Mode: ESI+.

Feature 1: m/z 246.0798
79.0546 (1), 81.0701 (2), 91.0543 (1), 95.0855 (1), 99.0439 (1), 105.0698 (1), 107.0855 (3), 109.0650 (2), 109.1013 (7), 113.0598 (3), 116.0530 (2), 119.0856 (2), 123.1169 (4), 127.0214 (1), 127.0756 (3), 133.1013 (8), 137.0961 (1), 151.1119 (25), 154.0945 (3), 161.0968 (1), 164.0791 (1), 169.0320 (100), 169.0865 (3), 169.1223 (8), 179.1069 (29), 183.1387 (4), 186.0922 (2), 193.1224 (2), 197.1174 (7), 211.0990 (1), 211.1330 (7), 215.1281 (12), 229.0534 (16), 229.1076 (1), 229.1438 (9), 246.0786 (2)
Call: Losses from the precursor: NH3 to 229.0534. Tentative formulas, best first: C10H16NO4S+ (60% of fragment height). If C10H16NO4S+: assigned ions: 229.0534 C10H13O4S+, 169.0320 C8H9O2S+, 151.1119 C10H15O+, 133.1013 C10H13+, 109.1013 C8H13+. Elutes at 7.4 min.

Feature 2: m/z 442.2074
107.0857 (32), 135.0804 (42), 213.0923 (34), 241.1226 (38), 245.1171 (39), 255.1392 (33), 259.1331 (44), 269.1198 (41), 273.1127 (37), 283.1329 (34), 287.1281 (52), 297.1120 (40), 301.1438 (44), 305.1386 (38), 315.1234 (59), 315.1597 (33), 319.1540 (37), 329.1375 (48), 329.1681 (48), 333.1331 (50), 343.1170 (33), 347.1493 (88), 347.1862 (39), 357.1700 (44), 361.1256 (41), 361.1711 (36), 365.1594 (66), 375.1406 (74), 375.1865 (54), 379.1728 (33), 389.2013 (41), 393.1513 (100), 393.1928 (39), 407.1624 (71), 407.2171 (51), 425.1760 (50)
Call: The ion is C21H32NO9+. This scan alone may not settle the call. Elutes at 7.6 min.
Peak formulas, by exact mass: 107.0857 C8H11+ | 135.0804 C9H11O+ | 213.0923 C14H13O2+ | 241.1226 C16H17O2+ | 245.1171 C15H17O3+ | 259.1331 C16H19O3+ | 283.1329 C18H19O3+ | 297.1120 C18H17O4+ | 301.1438 C18H21O4+ | 305.1386 C17H21O5+ | 315.1234 C18H19O5+ | 315.1597 C19H23O4+ | 319.1540 C18H23O5+ | 333.1331 C18H21O6+ | 343.1170 C19H19O6+ loss of C2H13NO3 | 347.1493 C19H23O6+ loss of C2H9NO3 | 347.1862 C20H27O5+ loss of CH5NO4 | 365.1594 C19H25O7+ loss of C2H7NO2

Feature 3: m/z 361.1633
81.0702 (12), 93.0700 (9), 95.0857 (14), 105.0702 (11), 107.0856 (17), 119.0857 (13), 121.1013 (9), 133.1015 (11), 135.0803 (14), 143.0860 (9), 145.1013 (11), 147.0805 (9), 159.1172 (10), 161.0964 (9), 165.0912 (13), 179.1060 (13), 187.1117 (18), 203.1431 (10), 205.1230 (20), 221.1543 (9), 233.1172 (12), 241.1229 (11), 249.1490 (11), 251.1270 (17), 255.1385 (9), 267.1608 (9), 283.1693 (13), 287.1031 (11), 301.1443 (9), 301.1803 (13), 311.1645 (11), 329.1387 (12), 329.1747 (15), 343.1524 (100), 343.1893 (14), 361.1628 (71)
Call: Losses from the precursor: H2O to 343.1524. By mass alone: 165.0912 C10H13O2+, 159.1172 C12H15+, 145.1013 C11H13+, 143.0860 C11H11+, 135.0803 C9H11O+, 133.1015 C10H13+, 121.1013 C9H13+, 119.0857 C9H11+, 107.0856 C8H11+, 105.0702 C8H9+, 95.0857 C7H11+, 93.0700 C7H9+, 81.0702 C6H9+. Elutes at 8.7 min.

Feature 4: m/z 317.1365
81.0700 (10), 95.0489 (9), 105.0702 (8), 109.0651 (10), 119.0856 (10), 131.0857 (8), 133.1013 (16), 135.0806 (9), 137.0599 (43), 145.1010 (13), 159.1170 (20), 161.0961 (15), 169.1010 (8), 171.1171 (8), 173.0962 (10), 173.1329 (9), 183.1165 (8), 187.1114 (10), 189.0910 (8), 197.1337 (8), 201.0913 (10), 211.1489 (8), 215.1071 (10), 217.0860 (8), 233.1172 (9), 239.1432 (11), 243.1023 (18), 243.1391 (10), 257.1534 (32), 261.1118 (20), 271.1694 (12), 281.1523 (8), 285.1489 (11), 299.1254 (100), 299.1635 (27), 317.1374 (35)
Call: Best ion formula, uncertain: C16H22NaO5+. Elutes at 9.0 min.
Peak formulas, by exact mass: 81.0700 C6H9+ | 95.0489 C6H7O+ | 105.0702 C8H9+ | 109.0651 C7H9O+ | 119.0856 C9H11+ | 131.0857 C10H11+ | 133.1013 C10H13+ | 135.0806 C9H11O+ | 137.0599 C8H9O2+ | 145.1010 C11H13+ | 159.1170 C12H15+ | 161.0961 C11H13O+ | 169.1010 C13H13+ | 171.1171 C13H15+ | 173.0962 C12H13O+ | 173.1329 C13H17+ | 183.1165 C14H15+ | 187.1114 C13H15O+ | 189.0910 C12H13O2+ | 201.0913 C13H13O2+ | 215.1071 C14H15O2+ | 217.0860 C13H13O3+ | 233.1172 C14H17O3+ loss of C2H5NaO2 | 243.1023 C15H15O3+ loss of CH7NaO2 | 243.1391 C16H19O2+ loss of H3NaO3 | 261.1118 C15H17O4+ loss of CH5NaO | 299.1254 C16H20NaO4+ loss of H2O | 317.1374 C16H22NaO5+ (precursor)

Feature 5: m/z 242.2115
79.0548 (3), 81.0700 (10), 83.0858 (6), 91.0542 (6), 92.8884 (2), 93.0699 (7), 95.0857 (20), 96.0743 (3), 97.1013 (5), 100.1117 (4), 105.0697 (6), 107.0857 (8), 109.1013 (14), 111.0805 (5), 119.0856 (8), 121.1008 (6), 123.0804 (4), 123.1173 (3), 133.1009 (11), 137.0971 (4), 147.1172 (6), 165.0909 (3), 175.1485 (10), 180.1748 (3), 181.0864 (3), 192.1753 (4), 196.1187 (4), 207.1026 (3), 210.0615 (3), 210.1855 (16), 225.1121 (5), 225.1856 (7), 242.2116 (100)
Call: Tentatively methyl (Z)-13-aminotridec-8-enoate, COC(=O)CCCCCCC=CCCCCN or a related isomer (C14H27NO2, [M+H]+). Elutes at 9.2 min.
Candidates for C14H27NO2 [M+H]+, with the chance of each: methyl (Z)-13-aminotridec-8-enoate, COC(=O)CCCCCCC=CCCCCN 0.53 | not listed 0.47
Peak formulas, by exact mass: 79.0548 C6H7+ | 81.0700 C6H9+ | 83.0858 C6H11+ | 91.0542 C7H7+ | 93.0699 C7H9+ | 95.0857 C7H11+ | 97.1013 C7H13+ | 100.1117 C6H14N+ | 105.0697 C8H9+ | 107.0857 C8H11+ | 109.1013 C8H13+ | 111.0805 C7H11O+ | 119.0856 C9H11+ | 121.1008 C9H13+ | 123.0804 C8H11O+ | 123.1173 C9H15+ | 133.1009 C10H13+ | 147.1172 C11H15+ loss of C3H13NO2 | 175.1485 C13H19+ loss of CH9NO2 | 180.1748 C12H22N+ loss of C2H6O2 | 192.1753 C13H22N+ loss of CH6O2 | 210.1855 C13H24NO+ loss of CH4O | 225.1856 C14H25O2+ loss of NH3 | 242.2116 C14H28NO2+ (precursor)

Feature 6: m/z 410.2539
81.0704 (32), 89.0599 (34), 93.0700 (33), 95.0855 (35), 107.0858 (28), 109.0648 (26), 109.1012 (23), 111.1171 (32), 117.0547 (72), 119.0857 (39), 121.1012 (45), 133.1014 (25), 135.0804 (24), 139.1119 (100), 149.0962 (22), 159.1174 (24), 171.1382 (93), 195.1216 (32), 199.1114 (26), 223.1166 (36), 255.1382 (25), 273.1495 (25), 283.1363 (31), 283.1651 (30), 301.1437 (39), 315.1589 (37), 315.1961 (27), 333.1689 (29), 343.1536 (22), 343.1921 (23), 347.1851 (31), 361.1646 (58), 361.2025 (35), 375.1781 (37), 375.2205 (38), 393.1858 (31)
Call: Best ion formula, uncertain: C22H36NO6+. Elutes at 9.5 min.
Peak formulas, by exact mass: 81.0704 C6H9+ | 93.0700 C7H9+ | 95.0855 C7H11+ | 107.0858 C8H11+ | 109.0648 C7H9O+ | 109.1012 C8H13+ | 111.1171 C8H15+ | 117.0547 C5H9O3+ | 119.0857 C9H11+ | 121.1012 C9H13+ | 133.1014 C10H13+ | 135.0804 C9H11O+ | 139.1119 C9H15O+ | 149.0962 C10H13O+ | 159.1174 C12H15+ | 171.1382 C10H19O2+ | 199.1114 C14H15O+ | 315.1589 C19H23O4+ loss of C3H13NO2 | 315.1961 C20H27O3+ loss of C2H9NO3 | 347.1851 C20H27O5+ loss of C2H9NO

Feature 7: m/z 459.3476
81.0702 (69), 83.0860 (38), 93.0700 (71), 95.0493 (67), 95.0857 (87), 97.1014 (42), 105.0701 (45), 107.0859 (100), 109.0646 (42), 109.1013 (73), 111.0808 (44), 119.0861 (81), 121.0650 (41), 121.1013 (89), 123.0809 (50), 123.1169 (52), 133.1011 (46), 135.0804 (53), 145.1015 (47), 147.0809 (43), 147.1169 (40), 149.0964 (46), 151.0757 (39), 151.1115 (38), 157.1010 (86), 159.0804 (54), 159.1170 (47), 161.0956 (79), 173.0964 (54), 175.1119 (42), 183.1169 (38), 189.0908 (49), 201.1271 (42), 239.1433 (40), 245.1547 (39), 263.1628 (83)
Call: Best ion formula, uncertain: C29H47O4+. Elutes at 10.0 min.
Peak formulas, by exact mass: 81.0702 C6H9+ | 83.0860 C6H11+ | 93.0700 C7H9+ | 95.0493 C6H7O+ | 95.0857 C7H11+ | 97.1014 C7H13+ | 105.0701 C8H9+ | 107.0859 C8H11+ | 109.0646 C7H9O+ | 109.1013 C8H13+ | 111.0808 C7H11O+ | 119.0861 C9H11+ | 121.0650 C8H9O+ | 121.1013 C9H13+ | 123.0809 C8H11O+ | 123.1169 C9H15+ | 133.1011 C10H13+ | 135.0804 C9H11O+ | 145.1015 C11H13+ | 147.0809 C10H11O+ | 147.1169 C11H15+ | 149.0964 C10H13O+ | 151.0757 C9H11O2+ | 151.1115 C10H15O+ | 157.1010 C12H13+ | 159.0804 C11H11O+ | 159.1170 C12H15+ | 161.0956 C11H13O+ | 173.0964 C12H13O+ | 175.1119 C12H15O+ | 183.1169 C14H15+ | 189.0908 C12H13O2+ | 201.1271 C14H17O+ | 239.1433 C17H19O+ | 245.1547 C16H21O2+

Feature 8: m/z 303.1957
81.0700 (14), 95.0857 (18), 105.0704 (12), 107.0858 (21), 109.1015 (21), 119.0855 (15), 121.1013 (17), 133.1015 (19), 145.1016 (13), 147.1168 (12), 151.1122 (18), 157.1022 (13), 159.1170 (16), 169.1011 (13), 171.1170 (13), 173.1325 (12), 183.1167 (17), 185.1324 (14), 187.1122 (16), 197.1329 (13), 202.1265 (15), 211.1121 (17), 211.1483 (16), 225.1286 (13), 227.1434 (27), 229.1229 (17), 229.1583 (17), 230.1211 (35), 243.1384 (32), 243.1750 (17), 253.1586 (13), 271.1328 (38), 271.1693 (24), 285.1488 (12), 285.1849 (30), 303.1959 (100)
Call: The ion is C19H27O3+. Elutes at 10.0 min.
Peak formulas, by exact mass: 81.0700 C6H9+ | 95.0857 C7H11+ | 105.0704 C8H9+ | 107.0858 C8H11+ | 109.1015 C8H13+ | 119.0855 C9H11+ | 121.1013 C9H13+ | 133.1015 C10H13+ | 145.1016 C11H13+ | 147.1168 C11H15+ | 151.1122 C10H15O+ | 157.1022 C12H13+ | 159.1170 C12H15+ | 169.1011 C13H13+ | 171.1170 C13H15+ | 173.1325 C13H17+ | 183.1167 C14H15+ | 185.1324 C14H17+ | 187.1122 C13H15O+ | 197.1329 C15H17+ | 211.1483 C16H19+ loss of C3H8O3 | 225.1286 C16H17O+ loss of C3H10O2 | 227.1434 C16H19O+ loss of C3H8O2 | 229.1229 C15H17O2+ loss of C4H10O | 229.1583 C16H21O+ loss of C3H6O2 | 243.1384 C16H19O2+ loss of C3H8O | 243.1750 C17H23O+ loss of C2H4O2 | 253.1586 C18H21O+ loss of CH6O2 | 271.1693 C18H23O2+ loss of CH4O | 285.1849 C19H25O2+ loss of H2O | 303.1959 C19H27O3+ (precursor)

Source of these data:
Source given for the study: Ocean Environmental Samples
Instrument: Q Exactive
Method: Q Exactive
Data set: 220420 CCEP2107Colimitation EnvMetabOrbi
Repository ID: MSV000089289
